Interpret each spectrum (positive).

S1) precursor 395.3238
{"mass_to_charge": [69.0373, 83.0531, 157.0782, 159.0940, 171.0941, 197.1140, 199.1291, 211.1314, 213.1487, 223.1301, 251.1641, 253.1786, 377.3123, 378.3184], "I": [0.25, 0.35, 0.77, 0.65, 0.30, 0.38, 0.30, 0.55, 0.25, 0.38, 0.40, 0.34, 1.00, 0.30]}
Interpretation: Neutral losses: H2O to 377.3123. tR 6.6 min.

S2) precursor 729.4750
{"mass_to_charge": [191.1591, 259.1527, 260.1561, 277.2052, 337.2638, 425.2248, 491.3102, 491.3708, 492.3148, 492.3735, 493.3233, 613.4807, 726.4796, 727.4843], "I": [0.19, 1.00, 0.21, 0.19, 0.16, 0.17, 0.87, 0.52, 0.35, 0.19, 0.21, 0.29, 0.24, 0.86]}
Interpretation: No confident match or formula. tR 6.4 min.

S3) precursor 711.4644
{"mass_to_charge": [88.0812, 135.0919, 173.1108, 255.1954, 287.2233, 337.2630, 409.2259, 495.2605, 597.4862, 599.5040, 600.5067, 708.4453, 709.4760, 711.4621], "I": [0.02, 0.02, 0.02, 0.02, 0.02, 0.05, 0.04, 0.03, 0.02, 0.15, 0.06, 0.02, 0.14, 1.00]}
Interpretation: By mass alone: 135.0919 C8H11N2+. tR 6.7 min.

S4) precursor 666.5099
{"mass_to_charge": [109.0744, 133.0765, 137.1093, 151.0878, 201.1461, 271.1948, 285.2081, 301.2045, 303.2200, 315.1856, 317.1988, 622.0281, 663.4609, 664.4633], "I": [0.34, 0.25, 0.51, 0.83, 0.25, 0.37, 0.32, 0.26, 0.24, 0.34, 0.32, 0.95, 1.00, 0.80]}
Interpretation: No annotation. tR 6.6 min.

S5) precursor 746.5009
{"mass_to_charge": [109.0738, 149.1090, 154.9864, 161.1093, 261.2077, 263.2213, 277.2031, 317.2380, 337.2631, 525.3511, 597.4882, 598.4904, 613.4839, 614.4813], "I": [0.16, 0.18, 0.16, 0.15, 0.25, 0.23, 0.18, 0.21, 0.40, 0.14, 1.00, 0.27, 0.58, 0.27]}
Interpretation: Ion formula probably C39H73NO10P+. A better scan would help confirm this. Confidence 0.69. tR 7.0 min.
Annotated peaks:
  m/z 261.2077 C17H27NO+•
  m/z 263.2213 C14H31O4+
  m/z 277.2031 C17H27NO2+•
  m/z 614.4813 C38H64NO5+

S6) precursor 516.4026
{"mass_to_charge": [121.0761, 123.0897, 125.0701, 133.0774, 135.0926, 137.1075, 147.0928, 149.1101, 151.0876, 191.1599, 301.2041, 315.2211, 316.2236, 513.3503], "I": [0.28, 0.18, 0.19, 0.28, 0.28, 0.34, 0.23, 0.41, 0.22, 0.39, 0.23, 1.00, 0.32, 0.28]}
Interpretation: By mass alone: 137.1075 C8H13N2+, 121.0761 C7H9N2+. tR 6.4 min.

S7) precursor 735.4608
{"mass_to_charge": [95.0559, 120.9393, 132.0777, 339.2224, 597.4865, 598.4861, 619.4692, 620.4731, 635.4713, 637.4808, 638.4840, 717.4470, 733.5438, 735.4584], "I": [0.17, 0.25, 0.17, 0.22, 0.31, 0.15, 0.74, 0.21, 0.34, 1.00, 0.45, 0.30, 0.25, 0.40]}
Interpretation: Tentatively the lipid PA 36:4;O (C39H69O9P, [M+Na]+). tR 6.9 min.

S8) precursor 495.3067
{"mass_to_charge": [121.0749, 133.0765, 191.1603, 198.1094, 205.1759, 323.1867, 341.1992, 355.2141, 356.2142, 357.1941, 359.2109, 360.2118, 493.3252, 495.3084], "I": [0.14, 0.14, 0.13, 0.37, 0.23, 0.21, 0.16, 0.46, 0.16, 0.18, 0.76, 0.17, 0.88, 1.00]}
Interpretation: Not annotated. tR 6.4 min.

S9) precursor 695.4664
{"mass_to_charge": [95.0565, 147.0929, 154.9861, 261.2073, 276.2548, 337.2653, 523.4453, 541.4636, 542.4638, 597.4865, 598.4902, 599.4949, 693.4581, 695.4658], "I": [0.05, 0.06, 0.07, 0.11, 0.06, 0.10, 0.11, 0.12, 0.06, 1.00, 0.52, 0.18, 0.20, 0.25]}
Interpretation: Ion formula probably C39H68O8P+. Confidence 0.60. tR 6.9 min.
Annotated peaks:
  m/z 261.2073 C14H29O4+
  m/z 541.4636 C36H61O3+
  m/z 597.4865 C39H65O4+ (H3PO4 lost)
  m/z 695.4658 C39H68O8P+ precursor

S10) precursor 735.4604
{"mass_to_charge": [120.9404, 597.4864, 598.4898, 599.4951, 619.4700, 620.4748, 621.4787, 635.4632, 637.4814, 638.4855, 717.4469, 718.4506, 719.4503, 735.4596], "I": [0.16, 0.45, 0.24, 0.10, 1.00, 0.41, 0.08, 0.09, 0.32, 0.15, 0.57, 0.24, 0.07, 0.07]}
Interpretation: Ion formula probably C39H69NaO9P+. A better scan would help confirm this. tR 7.0 min.

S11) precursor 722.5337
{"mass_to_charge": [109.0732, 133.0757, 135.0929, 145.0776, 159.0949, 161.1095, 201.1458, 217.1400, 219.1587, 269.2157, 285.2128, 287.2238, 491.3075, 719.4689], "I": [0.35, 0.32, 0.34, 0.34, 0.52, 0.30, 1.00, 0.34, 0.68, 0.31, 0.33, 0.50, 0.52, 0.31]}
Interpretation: Unassigned. tR 6.5 min.

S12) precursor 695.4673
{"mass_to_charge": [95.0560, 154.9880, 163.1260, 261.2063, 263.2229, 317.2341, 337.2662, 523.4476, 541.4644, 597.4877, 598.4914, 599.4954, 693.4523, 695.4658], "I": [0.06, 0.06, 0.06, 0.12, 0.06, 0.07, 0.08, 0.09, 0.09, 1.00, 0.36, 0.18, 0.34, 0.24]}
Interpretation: Ion formula probably C39H68O8P+. Confidence 0.60. tR 6.9 min.
Annotated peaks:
  m/z 261.2063 C14H29O4+
  m/z 263.2229 C14H31O4+
  m/z 541.4644 C36H61O3+
  m/z 597.4877 C39H65O4+ (H3PO4 lost)
  m/z 695.4658 C39H68O8P+ precursor

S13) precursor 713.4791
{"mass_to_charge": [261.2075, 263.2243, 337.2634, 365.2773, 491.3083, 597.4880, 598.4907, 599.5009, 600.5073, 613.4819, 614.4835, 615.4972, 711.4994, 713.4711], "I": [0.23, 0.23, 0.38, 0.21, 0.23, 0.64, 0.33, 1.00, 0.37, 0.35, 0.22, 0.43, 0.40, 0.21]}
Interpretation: No confident match or formula. tR 6.9 min.

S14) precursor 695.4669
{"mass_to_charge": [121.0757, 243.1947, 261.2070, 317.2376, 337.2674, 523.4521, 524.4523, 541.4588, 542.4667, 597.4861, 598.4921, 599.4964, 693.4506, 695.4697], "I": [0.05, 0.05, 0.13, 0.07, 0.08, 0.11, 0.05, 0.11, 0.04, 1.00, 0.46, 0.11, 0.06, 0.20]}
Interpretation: Ion formula probably C39H68O8P+. Confidence 0.60. tR 6.9 min.
Annotated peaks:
  m/z 243.1947 C14H27O3+
  m/z 261.2070 C14H29O4+
  m/z 523.4521 C36H59O2+
  m/z 541.4588 C36H61O3+
  m/z 597.4861 C39H65O4+ (H3PO4 lost)
  m/z 695.4697 C39H68O8P+ precursor

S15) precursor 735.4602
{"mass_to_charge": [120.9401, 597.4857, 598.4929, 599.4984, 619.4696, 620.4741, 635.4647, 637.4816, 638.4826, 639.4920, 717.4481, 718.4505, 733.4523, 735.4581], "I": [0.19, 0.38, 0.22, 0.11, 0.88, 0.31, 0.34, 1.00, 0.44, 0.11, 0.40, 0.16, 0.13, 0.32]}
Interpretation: Ion formula probably C39H69NaO9P+. A better scan would help confirm this. tR 6.9 min.

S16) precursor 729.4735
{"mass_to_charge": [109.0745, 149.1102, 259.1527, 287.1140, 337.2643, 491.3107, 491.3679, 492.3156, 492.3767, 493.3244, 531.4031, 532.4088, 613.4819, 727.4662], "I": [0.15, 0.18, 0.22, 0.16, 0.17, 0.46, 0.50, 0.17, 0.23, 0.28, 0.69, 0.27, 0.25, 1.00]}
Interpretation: No confident match or formula. tR 6.5 min.

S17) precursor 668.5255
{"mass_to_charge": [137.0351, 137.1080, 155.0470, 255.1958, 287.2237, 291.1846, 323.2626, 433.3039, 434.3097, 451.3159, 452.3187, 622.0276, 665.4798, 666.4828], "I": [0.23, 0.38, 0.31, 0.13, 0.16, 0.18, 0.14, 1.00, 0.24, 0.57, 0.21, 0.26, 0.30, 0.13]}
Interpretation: By mass alone: 137.1080 C8H13N2+. tR 6.8 min.

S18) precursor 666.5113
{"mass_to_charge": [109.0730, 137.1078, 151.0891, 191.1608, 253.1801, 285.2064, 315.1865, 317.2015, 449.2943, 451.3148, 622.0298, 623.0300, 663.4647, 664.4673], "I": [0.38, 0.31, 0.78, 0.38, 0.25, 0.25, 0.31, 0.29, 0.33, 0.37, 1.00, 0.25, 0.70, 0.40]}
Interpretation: By mass alone: 137.1078 C8H13N2+. tR 6.7 min.

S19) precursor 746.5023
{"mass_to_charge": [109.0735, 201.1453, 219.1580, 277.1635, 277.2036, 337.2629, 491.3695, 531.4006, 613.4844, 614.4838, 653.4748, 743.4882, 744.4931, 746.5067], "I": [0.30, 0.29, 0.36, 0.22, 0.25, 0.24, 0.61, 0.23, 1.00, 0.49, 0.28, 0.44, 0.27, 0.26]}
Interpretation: C39H73NO10P+; most likely C39H72NO10P as [M+H]+. No structure assigned. A better scan would help confirm this. Confidence 0.70. tR 6.5 min.
Annotated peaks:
  m/z 219.1580 C11H23O4+
  m/z 277.1635 C13H25O6+
  m/z 277.2036 C17H27NO2+•
  m/z 337.2629 C20H35NO3+•
  m/z 653.4748 C34H70O9P+ (C5H3NO lost)

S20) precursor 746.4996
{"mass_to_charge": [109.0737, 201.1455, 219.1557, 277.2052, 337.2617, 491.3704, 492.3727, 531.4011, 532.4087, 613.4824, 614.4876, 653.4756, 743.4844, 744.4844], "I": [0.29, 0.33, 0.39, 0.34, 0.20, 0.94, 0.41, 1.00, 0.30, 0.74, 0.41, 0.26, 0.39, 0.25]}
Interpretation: Ion formula probably C39H73NO10P+. A better scan would help confirm this. tR 6.6 min.

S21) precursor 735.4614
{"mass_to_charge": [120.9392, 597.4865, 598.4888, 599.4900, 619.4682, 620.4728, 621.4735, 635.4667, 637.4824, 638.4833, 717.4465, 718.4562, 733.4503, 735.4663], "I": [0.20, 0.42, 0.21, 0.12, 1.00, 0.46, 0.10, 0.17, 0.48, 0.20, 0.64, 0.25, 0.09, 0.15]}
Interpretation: Ion formula probably C39H69NaO9P+. A better scan would help confirm this. tR 6.9 min.

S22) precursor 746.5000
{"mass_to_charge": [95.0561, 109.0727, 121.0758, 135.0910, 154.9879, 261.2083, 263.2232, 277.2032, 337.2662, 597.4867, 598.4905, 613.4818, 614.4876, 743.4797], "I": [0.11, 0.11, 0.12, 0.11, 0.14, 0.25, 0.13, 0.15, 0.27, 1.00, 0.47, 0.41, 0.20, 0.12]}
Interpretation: Ion formula probably C39H73NO10P+. A better scan would help confirm this. tR 6.9 min.

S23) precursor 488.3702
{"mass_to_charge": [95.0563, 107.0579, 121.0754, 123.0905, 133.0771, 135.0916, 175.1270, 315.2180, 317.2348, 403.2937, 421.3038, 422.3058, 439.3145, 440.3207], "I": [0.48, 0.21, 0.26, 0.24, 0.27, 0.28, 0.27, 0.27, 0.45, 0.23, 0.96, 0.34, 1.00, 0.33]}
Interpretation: By mass alone: 135.0916 C8H11N2+, 121.0754 C7H9N2+. tR 6.4 min.

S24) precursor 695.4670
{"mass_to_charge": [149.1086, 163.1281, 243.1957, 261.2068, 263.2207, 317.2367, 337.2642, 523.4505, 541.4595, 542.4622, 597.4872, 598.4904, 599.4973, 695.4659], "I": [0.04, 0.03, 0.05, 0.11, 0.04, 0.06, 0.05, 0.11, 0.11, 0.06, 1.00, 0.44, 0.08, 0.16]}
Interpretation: Ion formula probably C39H68O8P+. Confidence 0.60. tR 7.0 min.
Annotated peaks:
  m/z 243.1957 C14H27O3+
  m/z 261.2068 C14H29O4+
  m/z 541.4595 C36H61O3+
  m/z 597.4872 C39H65O4+ (H3PO4 lost)
  m/z 695.4659 C39H68O8P+ precursor

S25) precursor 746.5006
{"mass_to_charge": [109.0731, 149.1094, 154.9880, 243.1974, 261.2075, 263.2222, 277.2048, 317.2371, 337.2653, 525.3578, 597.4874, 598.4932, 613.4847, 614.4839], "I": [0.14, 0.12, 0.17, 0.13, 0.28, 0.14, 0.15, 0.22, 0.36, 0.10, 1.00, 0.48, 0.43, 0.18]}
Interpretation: Ion formula probably C39H73NO10P+. A better scan would help confirm this. Confidence 0.70. tR 6.9 min.
Annotated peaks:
  m/z 243.1974 C17H25N+•
  m/z 261.2075 C14H29O4+
  m/z 263.2222 C14H31O4+
  m/z 277.2048 C17H27NO2+•

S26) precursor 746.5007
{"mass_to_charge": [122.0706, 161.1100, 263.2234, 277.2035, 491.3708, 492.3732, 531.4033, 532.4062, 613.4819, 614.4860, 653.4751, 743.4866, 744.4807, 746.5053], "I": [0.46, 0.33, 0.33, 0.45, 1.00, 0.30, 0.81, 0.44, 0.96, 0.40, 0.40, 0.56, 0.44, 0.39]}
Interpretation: Ion formula probably C39H73NO10P+. A better scan would help confirm this. tR 6.6 min.

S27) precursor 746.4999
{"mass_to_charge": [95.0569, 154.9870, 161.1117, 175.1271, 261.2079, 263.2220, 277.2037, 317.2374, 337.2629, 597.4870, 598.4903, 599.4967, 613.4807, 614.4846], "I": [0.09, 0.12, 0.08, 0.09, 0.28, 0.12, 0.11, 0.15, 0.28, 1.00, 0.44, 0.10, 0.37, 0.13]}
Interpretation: Ion formula probably C39H73NO10P+. A better scan would help confirm this. tR 6.9 min.

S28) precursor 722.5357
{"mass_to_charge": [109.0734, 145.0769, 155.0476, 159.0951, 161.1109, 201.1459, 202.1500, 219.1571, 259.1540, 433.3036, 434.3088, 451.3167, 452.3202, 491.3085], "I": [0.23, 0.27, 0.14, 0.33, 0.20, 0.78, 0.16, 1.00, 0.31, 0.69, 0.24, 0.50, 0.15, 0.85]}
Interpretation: Unknown. tR 6.6 min.

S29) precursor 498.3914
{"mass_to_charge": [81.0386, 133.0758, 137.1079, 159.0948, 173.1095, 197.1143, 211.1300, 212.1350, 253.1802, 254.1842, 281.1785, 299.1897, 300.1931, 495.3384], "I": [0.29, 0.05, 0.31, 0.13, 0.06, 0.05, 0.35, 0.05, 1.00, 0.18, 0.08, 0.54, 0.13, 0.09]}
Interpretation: By mass alone: 137.1079 C8H13N2+. tR 6.7 min.

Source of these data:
Organism or sample type: Agaricus albolutescens
Mass spectrometer: impact HD
Setting: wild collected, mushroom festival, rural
Material: mushroom fruiting body tissue
Extract: methanol
Data set: Mount Pisgah Mushrooms 2019 Samples
Tags: Mushrooms, Mount Pisgah
Accession: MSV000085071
